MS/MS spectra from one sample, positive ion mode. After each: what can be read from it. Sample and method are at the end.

MsmsSpectrum(spectrum="S1", prec_mz=627.3826, charge_state="1+", data={70.0651: (100, "C4H8N+"), 84.0807: (61, "C5H10N+"), 129.1021: (67, "C6H13N2O+"), 186.1236: (24, "C8H16N3O2+"), 195.0763: (21, "C9H11N2O3+"), 235.0710: (14, "C11H11N2O4+"), 252.0967: 14, 397.2185: (17, "C17H29N6O5+"), 496.2872: (25, "C22H38N7O6+"), 627.3826: (81, "C28H51N8O8+ (precursor)")})
Call: Likely formula C28H50N8O8 ([M+H]+, ion C28H51N8O8+). Estimated probability 0.80. RT = 3.4 min

MsmsSpectrum(spectrum="S2", prec_mz=555.3613, data={70.0651: (100, "C4H8N+"), 72.0807: (6, "C4H10N+"), 84.0806: (7, "C5H10N+"), 86.0962: (5, "C5H12N+"), 98.0599: (5, "C5H8NO+"), 112.0869: (19, "C5H10N3+"), 167.1184: (5, "C9H15N2O+"), 183.1489: (8, "C10H19N2O+"), 237.1348: (12, "C11H17N4O2+"), 555.3614: (70, "C25H47N8O6+ (precursor)")})
Call: Best ion formula, uncertain: C25H47N8O6+. Estimated probability 0.77. RT = 3.4 min

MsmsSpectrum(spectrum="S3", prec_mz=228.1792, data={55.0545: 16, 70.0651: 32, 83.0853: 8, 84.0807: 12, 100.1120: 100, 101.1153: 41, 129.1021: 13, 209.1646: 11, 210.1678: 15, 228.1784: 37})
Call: Likely formula C12H22N2O2 ([M+H]+, ion C12H23N2O2+). What was isolated is the M+1 isotope of that ion. Estimated probability 0.86. RT = 3.4 min

MsmsSpectrum(spectrum="S4", prec_mz=120.0809, charge_state="1+", data={65.9482: 2, 74.0597: 2, 83.0388: 2, 91.0539: (2, "C7H7+ loss of CH3N"), 91.0696: 2, 93.0699: (7, "C7H9+ loss of HCN"), 95.0491: 3, 102.0912: 12, 103.0541: (29, "C8H7+ loss of NH3"), 120.0807: (100, "C8H10N+ (precursor)")})
Call: Composition C8H10N+; not identified further. This scan alone may not settle the call. Estimated probability 0.97. RT = 3.4 min

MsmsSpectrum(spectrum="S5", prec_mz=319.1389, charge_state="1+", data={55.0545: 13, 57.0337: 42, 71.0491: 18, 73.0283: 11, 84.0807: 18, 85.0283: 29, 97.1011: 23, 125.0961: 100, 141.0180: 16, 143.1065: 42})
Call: Precursor loses C6H8O6 to 143.1065. Low-mass fragments fit 143.1065 C8H15O2+, 141.0180 C6H5O4+, 125.0961 C8H13O+, 97.1011 C7H13+, 85.0283 C4H5O2+, 84.0807 C5H10N+, 73.0283 C3H5O2+, 71.0491 C4H7O+, 57.0337 C3H5O+, 55.0545 C4H7+. RT = 3.4 min

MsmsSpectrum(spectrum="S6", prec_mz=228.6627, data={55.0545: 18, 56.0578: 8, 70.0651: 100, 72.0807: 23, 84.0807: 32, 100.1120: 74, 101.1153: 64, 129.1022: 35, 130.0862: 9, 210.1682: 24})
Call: Not annotated. RT = 3.4 min

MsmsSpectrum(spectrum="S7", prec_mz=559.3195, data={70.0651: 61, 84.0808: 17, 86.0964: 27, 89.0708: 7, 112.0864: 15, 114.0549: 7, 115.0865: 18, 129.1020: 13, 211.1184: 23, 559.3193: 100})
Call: Formula candidates: C23H43N8O8+ 0.10. Low-mass fragments fit 129.1020 C6H13N2O+, 115.0865 C5H11N2O+, 114.0549 C5H8NO2+, 112.0864 C5H10N3+, 89.0708 C3H9N2O+, 86.0964 C5H12N+, 84.0808 C5H10N+, 70.0651 C4H8N+. RT = 3.4 min

MsmsSpectrum(spectrum="S8", prec_mz=317.2071, data={70.0651: (18, "C4H8N+"), 82.0650: (19, "C5H8N+"), 84.0807: (100, "C5H10N+"), 85.0284: (10, "C4H5O2+"), 98.0965: (12, "C6H12N+"), 128.0706: (33, "C6H10NO2+"), 130.0863: (29, "C6H12NO2+"), 142.0862: (12, "C7H12NO2+"), 203.1023: (26, "C8H15N2O4+"), 317.2078: (28, "C15H29N2O5+ (precursor)")})
Call: Likely formula C15H28N2O5 ([M+H]+, ion C15H29N2O5+). Class: Carboxylic acids and derivatives. Estimated probability 0.87. RT = 3.4 min

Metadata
Sample origin: Mus musculus
Mass spectrometer: Q Exactive
Material: kidney
Genotype: Baat knockout
Extract: 70% methanol
Title: BAAT knockout mouse metabolome
